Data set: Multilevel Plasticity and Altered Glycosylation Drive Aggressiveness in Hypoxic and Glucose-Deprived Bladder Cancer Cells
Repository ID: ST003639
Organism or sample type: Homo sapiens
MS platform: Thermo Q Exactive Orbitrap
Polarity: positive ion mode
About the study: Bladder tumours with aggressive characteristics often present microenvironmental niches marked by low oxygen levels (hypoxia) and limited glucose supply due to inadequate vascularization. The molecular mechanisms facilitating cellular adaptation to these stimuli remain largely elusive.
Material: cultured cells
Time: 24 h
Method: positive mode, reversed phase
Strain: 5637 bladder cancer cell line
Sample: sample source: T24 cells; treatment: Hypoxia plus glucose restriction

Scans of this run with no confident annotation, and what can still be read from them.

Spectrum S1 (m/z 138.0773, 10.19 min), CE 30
strong (>30%): 70.0408 94.0406 [C4H4N3+ (loss of CH4N2)] 121.0513 [C5H5N4+ (loss of NH3)]
medium (5-30%): 67.0299 [C3H3N2+ (loss of C2H5N3)] 69.0456 [C3H5N2+ (loss of C2H3N3)] 111.0070 116.9563 138.0773 [precursor]
Assignment: Likely formula C5H7N5 ([M+H]+, ion C5H8N5+). (p = 0.73) The spectrum may be mixed.

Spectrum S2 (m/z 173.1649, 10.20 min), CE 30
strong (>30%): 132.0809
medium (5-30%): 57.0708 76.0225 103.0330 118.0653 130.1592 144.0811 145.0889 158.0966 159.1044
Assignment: Ion formula probably C9H21N2O+. This spectrum alone may not be enough to confirm it. Some main peaks are unassigned, so the spectrum may be mixed. The spectrum may be mixed.

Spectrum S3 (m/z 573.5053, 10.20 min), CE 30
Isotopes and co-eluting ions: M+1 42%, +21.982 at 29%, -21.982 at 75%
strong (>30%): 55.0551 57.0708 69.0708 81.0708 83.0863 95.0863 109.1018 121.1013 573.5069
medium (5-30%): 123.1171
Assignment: By mass alone: 123.1171 C9H15+, 121.1013 C9H13+, 109.1018 C8H13+, 95.0863 C7H11+, 83.0863 C6H11+, 81.0708 C6H9+, 69.0708 C5H9+, 57.0708 C4H9+, 55.0551 C4H7+. Candidate ion formulas, none certain: C41H65O+ 0.41. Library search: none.

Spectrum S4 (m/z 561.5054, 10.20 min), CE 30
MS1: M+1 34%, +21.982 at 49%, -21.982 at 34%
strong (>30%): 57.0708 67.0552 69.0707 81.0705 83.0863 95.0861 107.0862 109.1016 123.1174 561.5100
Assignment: By mass alone: 123.1174 C9H15+, 109.1016 C8H13+, 107.0862 C8H11+, 95.0861 C7H11+, 83.0863 C6H11+, 81.0705 C6H9+, 69.0707 C5H9+, 67.0552 C5H7+, 57.0708 C4H9+. Candidate ion formulas, none certain: C40H65O+ 0.42. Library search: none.

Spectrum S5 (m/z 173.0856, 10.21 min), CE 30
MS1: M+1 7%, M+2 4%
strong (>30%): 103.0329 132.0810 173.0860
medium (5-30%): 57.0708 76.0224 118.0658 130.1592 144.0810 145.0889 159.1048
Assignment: Ion formula probably C6H13N4S+.

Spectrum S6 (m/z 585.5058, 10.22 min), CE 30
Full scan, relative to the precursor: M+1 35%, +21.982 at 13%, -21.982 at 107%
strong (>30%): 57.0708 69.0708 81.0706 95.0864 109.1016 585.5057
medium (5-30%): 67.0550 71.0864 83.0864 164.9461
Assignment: By mass alone: 109.1016 C8H13+, 95.0864 C7H11+, 83.0864 C6H11+, 81.0706 C6H9+, 71.0864 C5H11+, 69.0708 C5H9+, 67.0550 C5H7+, 57.0708 C4H9+. No confident formula. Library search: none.

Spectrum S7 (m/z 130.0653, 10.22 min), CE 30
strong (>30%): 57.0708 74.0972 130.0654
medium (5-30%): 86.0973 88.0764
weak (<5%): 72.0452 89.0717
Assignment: By mass alone: 57.0708 C4H9+. No confident formula. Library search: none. The spectrum may be mixed.

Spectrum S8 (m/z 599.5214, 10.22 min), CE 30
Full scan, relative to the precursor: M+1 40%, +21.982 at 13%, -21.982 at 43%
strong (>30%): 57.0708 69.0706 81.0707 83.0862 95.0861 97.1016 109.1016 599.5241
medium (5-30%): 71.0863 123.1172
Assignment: By mass alone: 123.1172 C9H15+, 109.1016 C8H13+, 97.1016 C7H13+, 95.0861 C7H11+, 83.0862 C6H11+, 81.0707 C6H9+, 71.0863 C5H11+, 69.0706 C5H9+, 57.0708 C4H9+. Candidate ion formulas, none certain: C36H71O6+ 0.33. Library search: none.

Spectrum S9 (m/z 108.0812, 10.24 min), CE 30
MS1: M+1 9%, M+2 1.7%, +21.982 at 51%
strong (>30%): 108.0813 [precursor]
medium (5-30%): 93.0581 [C6H7N+•]
weak (<5%): 67.0551 [C5H7+ (loss of C2H3N)] 74.9466 80.0503 [C5H6N+ (loss of C2H4)]
Assignment: Likely formula C7H9N ([M+H]+, ion C7H10N+). (p = 0.88).
Possible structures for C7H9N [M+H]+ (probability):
  3-ethylpyridine, CCc1cccnc1, p=37%
  N-Methylaniline, CNc1ccccc1, p=6%
  4-Methylaniline, Cc1ccc(N)cc1, p=5%
  other, p=52%

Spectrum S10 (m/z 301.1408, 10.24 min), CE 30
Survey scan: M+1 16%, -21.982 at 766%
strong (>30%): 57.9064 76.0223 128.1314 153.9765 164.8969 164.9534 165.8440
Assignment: Ion formula probably C16H22NaO4+. A better scan would help confirm this. Some main peaks are unassigned, so the spectrum may be mixed.

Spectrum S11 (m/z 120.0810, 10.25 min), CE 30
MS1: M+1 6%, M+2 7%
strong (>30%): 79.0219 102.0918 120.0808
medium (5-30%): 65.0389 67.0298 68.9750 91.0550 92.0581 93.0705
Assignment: Ion formula C8H10N+; adduct and structure open. A better scan would help confirm this. Some main peaks are unassigned, so the spectrum may be mixed.

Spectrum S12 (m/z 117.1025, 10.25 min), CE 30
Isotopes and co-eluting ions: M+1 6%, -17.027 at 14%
strong (>30%): 72.0452 [C3H6NO+ (loss of C2H7N)] 74.0972 [C4H12N+ (loss of HNCO)] 100.0762 [C5H10NO+ (loss of NH3)]
medium (5-30%): 117.1026 [precursor]
Assignment: [M+H]+ of C5H12N2O, probably 1,1-diethylurea, CCN(CC)C(N)=O. (p = 0.75).
Possible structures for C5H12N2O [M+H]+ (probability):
  1,1-diethylurea, CCN(CC)C(N)=O, p=75%
  other, p=25%

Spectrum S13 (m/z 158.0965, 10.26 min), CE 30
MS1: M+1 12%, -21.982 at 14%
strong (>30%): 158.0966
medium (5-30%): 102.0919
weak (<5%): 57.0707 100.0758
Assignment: Ion formula probably C11H12N+. A better scan would help confirm this.

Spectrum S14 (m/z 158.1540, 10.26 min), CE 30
strong (>30%): 102.0917 [C5H12NO+ (loss of C4H8)] 158.1538 [precursor]
medium (5-30%): 57.0707 [C4H9+] 74.0970 [C4H12N+ (loss of C5H8O)] 117.1025 129.9659
Assignment: Likely formula C9H19NO ([M+H]+, ion C9H20NO+). (p = 0.86) The spectrum may be mixed.
Possible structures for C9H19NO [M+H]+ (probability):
  N,N-dibutylformamide, CCCCN(C=O)CCCC, p=14%
  other, p=86%

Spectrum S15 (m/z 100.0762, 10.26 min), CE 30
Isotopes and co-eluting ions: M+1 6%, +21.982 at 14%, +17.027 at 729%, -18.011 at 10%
strong (>30%): 83.0863 100.0763 [precursor]
medium (5-30%): 55.0551 [C4H7+ (loss of CH3NO)] 58.0296 [C2H4NO+ (loss of C3H6)] 60.0453 [C2H6NO+ (loss of C3H4)]
weak (<5%): 69.0342 [C4H5O+ (loss of CH5N)]
Assignment: Ion formula probably C5H10NO+. (p = 0.88).
Possible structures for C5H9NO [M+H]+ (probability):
  alpha-Valerolactam, CCCC1NC1=O, p=10%
  other, p=90%
